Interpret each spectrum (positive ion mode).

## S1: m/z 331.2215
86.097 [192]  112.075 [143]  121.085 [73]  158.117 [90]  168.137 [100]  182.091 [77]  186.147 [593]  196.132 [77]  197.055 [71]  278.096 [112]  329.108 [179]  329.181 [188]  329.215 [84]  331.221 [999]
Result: Ion C16H31N2O5+, likely [M+H]+ of C16H30N2O5; structure open. Class: Carboxylic acids and derivatives. This scan alone may not settle the call. (p = 0.90). RT 2.3 min.

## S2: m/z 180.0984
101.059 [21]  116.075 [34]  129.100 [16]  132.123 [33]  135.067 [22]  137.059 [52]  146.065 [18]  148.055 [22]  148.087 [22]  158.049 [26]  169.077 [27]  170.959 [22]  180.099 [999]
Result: Best ion formula, uncertain: C8H15NNaO2+. This scan alone may not settle the call. RT 2.3 min.

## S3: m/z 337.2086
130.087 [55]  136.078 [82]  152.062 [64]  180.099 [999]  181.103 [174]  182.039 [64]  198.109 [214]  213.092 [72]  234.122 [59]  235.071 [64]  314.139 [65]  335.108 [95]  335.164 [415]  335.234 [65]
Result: Best ion formula, uncertain: C16H30N2NaO4+. (p = 0.55). RT 2.3 min.

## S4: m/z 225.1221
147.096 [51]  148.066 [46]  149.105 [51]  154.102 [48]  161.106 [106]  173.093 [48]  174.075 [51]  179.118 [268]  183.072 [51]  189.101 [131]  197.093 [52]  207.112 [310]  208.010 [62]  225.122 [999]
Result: Ion C11H17N2O3+, likely [M+H]+ of C11H16N2O3; structure open. RT 2.3 min.

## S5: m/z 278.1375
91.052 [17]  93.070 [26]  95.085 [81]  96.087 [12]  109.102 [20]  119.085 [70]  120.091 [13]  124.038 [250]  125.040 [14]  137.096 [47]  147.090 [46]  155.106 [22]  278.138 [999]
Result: Ion C15H20NO4+, likely [M+H]+ of C15H19NO4; structure open. This scan alone may not settle the call. (p = 0.76). RT 2.3 min.

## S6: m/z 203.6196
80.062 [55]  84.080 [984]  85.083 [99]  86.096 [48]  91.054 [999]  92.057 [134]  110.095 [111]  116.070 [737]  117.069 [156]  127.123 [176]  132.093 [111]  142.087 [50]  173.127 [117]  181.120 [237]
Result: No confident match or formula. RT 2.3 min.

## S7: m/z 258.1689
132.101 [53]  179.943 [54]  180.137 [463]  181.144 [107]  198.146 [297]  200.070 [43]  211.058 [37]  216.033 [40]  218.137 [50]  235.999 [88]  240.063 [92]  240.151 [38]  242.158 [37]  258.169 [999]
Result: Ion C13H24NO4+, likely [M+H]+ of C13H23NO4; structure open. (p = 0.73). RT 2.3 min.

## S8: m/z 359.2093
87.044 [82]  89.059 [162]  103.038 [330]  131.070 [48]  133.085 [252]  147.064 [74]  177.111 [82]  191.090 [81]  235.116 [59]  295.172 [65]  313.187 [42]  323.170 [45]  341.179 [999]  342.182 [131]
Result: Reads as magnesium adduct ion (MgC17H35O4S+). (p = 0.81). RT 2.4 min.

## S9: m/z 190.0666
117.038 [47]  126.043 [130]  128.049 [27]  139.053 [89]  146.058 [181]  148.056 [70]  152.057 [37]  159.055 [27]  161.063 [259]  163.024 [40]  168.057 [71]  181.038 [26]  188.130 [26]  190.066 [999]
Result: Precursor loses C2H2O to 148.056. Small ions: 128.049 C9H6N+. RT 2.4 min.

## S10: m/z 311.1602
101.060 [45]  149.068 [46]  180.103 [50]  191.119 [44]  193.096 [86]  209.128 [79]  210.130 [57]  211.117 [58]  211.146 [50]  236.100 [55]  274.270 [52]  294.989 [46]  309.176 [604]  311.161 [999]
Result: Small ions: 101.060 C5H9O2+. RT 2.4 min.

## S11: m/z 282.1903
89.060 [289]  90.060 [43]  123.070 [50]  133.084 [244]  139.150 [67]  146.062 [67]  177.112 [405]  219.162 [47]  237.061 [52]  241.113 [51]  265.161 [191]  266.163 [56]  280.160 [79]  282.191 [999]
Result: Main product ions: 177.112 C8H17O4+, 89.060 C4H9O2+. Best ion formula, uncertain: C12H28NO6+. RT 2.4 min.

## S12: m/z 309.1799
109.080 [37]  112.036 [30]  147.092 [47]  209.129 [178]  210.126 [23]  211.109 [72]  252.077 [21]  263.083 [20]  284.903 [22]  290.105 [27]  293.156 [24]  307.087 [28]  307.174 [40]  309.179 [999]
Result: Best ion formula, uncertain: C16H25N2O4+. This scan alone may not settle the call. RT 2.4 min.

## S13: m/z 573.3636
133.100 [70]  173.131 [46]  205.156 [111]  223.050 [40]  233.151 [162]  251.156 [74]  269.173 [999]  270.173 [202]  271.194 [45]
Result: Ion formula C30H53O10+; adduct and structure open. This scan alone may not settle the call. (p = 0.93). RT 2.4 min.

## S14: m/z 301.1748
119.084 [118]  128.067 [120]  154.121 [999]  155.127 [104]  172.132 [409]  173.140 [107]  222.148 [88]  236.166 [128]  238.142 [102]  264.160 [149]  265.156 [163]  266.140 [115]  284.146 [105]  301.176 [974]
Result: Ion C14H25N2O5+, likely [M+H]+ of C14H24N2O5; structure open. This scan alone may not settle the call. (p = 0.87). RT 2.5 min.
Possible structures for C14H24N2O5 [M+H]+ (probability): 0.18 NC(CCC(=O)NCC1(CC(=O)O)CCCCC1)C(=O)O (in silico) | 0.82 something else

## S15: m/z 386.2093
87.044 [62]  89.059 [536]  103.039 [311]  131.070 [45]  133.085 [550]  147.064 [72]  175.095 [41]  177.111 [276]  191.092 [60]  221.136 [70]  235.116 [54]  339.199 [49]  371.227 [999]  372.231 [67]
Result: Reads as magnesium adduct ion (MgC13H34N2O9+). (p = 0.74). RT 2.5 min.

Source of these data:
Source: Homo sapiens
Acquired on: maXis
Study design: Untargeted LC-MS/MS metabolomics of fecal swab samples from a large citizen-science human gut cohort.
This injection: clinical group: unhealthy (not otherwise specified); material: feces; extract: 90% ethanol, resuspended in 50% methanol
Data set: AmericanGut3K dataset
Keywords: Fecal
